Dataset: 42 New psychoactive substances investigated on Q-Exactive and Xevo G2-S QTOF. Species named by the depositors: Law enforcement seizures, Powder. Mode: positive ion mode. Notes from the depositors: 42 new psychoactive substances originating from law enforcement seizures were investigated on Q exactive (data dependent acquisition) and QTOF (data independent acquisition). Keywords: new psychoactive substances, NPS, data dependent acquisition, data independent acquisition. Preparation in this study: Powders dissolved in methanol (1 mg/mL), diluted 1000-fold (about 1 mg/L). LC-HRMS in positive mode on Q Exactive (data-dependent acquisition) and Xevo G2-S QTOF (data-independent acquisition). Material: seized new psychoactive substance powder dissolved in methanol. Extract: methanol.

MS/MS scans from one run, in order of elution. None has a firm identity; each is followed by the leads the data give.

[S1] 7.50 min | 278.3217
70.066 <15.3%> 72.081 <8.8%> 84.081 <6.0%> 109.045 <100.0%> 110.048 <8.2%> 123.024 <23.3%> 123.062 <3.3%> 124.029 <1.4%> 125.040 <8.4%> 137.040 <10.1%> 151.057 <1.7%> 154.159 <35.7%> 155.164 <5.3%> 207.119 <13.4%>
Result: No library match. No confident formula. By mass alone: 72.081 C4H10N+, 70.066 C4H8N+. Possible markers: 70.066 (proline immonium).

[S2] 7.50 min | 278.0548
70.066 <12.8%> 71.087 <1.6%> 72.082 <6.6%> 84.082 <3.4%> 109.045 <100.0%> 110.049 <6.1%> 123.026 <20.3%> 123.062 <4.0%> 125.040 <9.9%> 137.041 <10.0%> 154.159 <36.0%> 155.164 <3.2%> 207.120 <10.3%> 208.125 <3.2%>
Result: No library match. No confident formula. By mass alone: 72.082 C4H10N+, 70.066 C4H8N+.

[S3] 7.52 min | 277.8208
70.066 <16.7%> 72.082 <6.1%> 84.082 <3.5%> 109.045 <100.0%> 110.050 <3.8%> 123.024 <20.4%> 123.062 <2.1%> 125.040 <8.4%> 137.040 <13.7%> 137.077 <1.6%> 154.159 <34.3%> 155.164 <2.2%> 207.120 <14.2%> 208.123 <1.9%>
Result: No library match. No confident formula. By mass alone: 72.082 C4H10N+, 70.066 C4H8N+. Possible markers: 70.066 (proline immonium).

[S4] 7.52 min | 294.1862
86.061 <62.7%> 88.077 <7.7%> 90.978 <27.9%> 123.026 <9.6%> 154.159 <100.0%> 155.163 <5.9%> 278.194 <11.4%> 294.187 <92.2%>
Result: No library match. Candidate ion formulas, none certain: C20H24NO+ (69% of fragment height). The first would be C20H23NO as [M+H]+. Assuming C20H24NO+: main product ions: 88.077 C4H10NO+, 86.061 C4H8NO+.

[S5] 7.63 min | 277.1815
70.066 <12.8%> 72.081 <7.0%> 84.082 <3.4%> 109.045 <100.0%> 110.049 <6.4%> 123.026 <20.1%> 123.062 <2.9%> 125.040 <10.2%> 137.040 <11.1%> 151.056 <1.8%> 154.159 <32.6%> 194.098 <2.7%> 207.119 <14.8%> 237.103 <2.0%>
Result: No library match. No confident formula. By mass alone: 154.159 C10H20N+, 72.081 C4H10N+, 70.066 C4H8N+.

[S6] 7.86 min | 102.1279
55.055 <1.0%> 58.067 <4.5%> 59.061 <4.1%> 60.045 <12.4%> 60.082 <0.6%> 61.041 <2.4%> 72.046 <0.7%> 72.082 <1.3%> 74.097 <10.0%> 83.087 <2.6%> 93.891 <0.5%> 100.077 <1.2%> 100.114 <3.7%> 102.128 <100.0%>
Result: C6H16N+; most likely C6H15N as [M+H]+. No structure assigned.

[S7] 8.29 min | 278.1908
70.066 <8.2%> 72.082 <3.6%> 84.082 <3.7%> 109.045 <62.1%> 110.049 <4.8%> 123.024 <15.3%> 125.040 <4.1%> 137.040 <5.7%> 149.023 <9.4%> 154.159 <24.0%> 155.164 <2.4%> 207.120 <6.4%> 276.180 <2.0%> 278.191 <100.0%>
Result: [M+H]+ of C17H24FNO, probably 1-(4-fluorophenyl)-2-pyrrolidin-1-ylheptan-1-one, CCCCCC(C(=O)c1ccc(F)cc1)N1CCCC1. Class: Organooxygen compounds.
Fragment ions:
278.191 C17H25FNO+ precursor
207.120 C13H16FO+ (C4H9N lost)
154.159 C10H20N+ (C7H5FO lost)
109.045 C7H6F+ fluorobenzyl
84.082 C5H10N+ (C12H15FO lost)
72.082 C4H10N+
70.066 C4H8N+ pyrrolinium (proline/pyrrolidine immonium)
Structure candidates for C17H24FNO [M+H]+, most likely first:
1-(4-fluorophenyl)-2-pyrrolidin-1-ylheptan-1-one, CCCCCC(C(=O)c1ccc(F)cc1)N1CCCC1 (0.72)
something else (0.28)

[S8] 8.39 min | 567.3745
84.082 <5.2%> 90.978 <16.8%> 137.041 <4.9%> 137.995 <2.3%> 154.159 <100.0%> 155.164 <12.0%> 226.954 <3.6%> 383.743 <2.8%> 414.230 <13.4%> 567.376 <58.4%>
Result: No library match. No confident formula. By mass alone: 154.159 C10H20N+, 84.082 C5H10N+.

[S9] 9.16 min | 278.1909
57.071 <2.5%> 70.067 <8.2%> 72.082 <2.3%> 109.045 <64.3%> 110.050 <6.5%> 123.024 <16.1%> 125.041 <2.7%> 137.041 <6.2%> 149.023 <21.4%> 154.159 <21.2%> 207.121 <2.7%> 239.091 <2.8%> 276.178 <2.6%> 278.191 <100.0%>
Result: [M+H]+ of C17H24FNO, probably 1-(4-fluorophenyl)-2-pyrrolidin-1-ylheptan-1-one, CCCCCC(C(=O)c1ccc(F)cc1)N1CCCC1.
Fragment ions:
278.191 C17H25FNO+ precursor
154.159 C10H20N+ (C7H5FO lost)
137.041 C8H6FO+ (C9H19N lost)
125.041 C7H6FO+ (C10H19N lost)
109.045 C7H6F+ fluorobenzyl
70.067 C4H8N+ pyrrolinium (proline/pyrrolidine immonium)
Structure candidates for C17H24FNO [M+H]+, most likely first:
1-(4-fluorophenyl)-2-pyrrolidin-1-ylheptan-1-one, CCCCCC(C(=O)c1ccc(F)cc1)N1CCCC1 (0.71)
something else (0.29)

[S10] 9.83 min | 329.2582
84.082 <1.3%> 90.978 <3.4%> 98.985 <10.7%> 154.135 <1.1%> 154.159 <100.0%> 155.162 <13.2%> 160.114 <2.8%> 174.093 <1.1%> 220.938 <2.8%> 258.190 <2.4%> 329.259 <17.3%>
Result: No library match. Candidate ion formulas, none certain: C21H33N2O+ (49% of fragment height). By mass alone: 154.159 C10H20N+.

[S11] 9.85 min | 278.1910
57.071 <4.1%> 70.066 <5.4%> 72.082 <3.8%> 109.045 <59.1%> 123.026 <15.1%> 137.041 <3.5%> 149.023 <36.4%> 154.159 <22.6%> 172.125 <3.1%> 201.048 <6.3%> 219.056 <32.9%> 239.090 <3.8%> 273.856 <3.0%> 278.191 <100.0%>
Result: Tentatively 1-(4-fluorophenyl)-2-pyrrolidin-1-ylheptan-1-one, CCCCCC(C(=O)c1ccc(F)cc1)N1CCCC1 or a related isomer (C17H24FNO, [M+H]+). Class: Organooxygen compounds.
Fragment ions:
278.191 C17H25FNO+ precursor
154.159 C10H20N+ (C7H5FO lost)
123.026 C7H4FO+ (C10H21N lost)
109.045 C7H6F+ (C10H19NO lost)
72.082 C4H10N+
70.066 C4H8N+
57.071 C4H9+
Structure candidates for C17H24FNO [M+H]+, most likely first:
1-(4-fluorophenyl)-2-pyrrolidin-1-ylheptan-1-one, CCCCCC(C(=O)c1ccc(F)cc1)N1CCCC1 (0.42)
something else (0.58)

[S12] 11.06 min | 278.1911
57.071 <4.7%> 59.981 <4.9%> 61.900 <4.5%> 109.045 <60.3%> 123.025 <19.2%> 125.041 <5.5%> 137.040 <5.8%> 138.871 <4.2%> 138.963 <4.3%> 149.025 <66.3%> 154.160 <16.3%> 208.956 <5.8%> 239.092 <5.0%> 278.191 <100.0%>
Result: Ion formula C17H25FNO+; adduct and structure open. Class: Organooxygen compounds.
Fragment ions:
278.191 C17H25FNO+ precursor
154.160 C10H20N+ (C7H5FO lost)
125.041 C7H6FO+ (C10H19N lost)
123.025 C7H4FO+ (C10H21N lost)
109.045 C7H6F+ (C10H19NO lost)
57.071 C4H9+

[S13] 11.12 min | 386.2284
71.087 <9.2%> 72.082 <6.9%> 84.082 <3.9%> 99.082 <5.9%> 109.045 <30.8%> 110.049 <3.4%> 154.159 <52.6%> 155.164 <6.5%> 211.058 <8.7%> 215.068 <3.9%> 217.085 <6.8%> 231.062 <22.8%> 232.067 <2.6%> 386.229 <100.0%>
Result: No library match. No confident formula. By mass alone: 154.159 C10H20N+, 84.082 C5H10N+, 72.082 C4H10N+, 71.087 C5H11+.

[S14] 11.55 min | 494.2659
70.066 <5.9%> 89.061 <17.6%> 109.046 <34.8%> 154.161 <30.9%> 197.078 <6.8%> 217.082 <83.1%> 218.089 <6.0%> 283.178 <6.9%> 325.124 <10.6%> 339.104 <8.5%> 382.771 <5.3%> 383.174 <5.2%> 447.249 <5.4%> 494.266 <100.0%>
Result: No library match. No confident formula. By mass alone: 154.161 C10H20N+, 89.061 C4H9O2+, 70.066 C4H8N+. Possible markers: 89.061 (polyethylene glycol unit).

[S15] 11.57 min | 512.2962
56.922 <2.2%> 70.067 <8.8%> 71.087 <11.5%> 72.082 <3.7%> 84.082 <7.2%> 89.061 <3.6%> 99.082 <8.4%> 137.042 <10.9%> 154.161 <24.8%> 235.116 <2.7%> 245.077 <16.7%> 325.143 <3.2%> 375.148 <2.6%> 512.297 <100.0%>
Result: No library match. No confident formula. By mass alone: 154.161 C10H20N+, 99.082 C6H11O+, 89.061 C4H9O2+, 84.082 C5H10N+, 72.082 C4H10N+, 71.087 C5H11+, 70.067 C4H8N+. Possible markers: 84.082 (lysine or pipecolate immonium), 70.067 (proline immonium).

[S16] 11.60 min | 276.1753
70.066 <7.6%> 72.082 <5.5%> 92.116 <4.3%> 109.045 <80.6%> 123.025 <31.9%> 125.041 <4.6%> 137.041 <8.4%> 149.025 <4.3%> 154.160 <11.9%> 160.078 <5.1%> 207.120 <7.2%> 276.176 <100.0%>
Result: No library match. No confident formula. By mass alone: 154.160 C10H20N+, 72.082 C4H10N+, 70.066 C4H8N+.

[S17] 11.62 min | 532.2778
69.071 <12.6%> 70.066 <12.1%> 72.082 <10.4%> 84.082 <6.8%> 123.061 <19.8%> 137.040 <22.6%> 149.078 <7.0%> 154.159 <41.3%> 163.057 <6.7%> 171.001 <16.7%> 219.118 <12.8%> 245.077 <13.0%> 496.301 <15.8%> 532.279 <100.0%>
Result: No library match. No confident formula. Losses from the precursor: HCl to 496.301. By mass alone: 154.159 C10H20N+, 84.082 C5H10N+, 72.082 C4H10N+, 70.066 C4H8N+, 69.071 C5H9+. Possible markers: 84.082 (lysine or pipecolate immonium), 70.066 (proline immonium).

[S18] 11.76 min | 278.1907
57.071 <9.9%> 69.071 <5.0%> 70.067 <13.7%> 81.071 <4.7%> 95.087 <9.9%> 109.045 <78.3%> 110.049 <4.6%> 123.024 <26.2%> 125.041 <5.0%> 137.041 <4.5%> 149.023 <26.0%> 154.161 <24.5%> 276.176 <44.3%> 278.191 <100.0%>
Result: Tentatively 1-(4-fluorophenyl)-2-pyrrolidin-1-ylheptan-1-one, CCCCCC(C(=O)c1ccc(F)cc1)N1CCCC1 or a related isomer (C17H24FNO, [M+H]+). Class: Organooxygen compounds.
Fragment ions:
278.191 C17H25FNO+ precursor
154.161 C10H20N+ (C7H5FO lost)
125.041 C7H6FO+ (C10H19N lost)
109.045 C7H6F+ (C10H19NO lost)
95.087 C7H11+ (C10H14FNO lost)
81.071 C6H9+ (C11H16FNO lost)
70.067 C4H8N+
69.071 C5H9+
57.071 C4H9+
Structure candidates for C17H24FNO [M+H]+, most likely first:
1-(4-fluorophenyl)-2-pyrrolidin-1-ylheptan-1-one, CCCCCC(C(=O)c1ccc(F)cc1)N1CCCC1 (0.39)
something else (0.61)
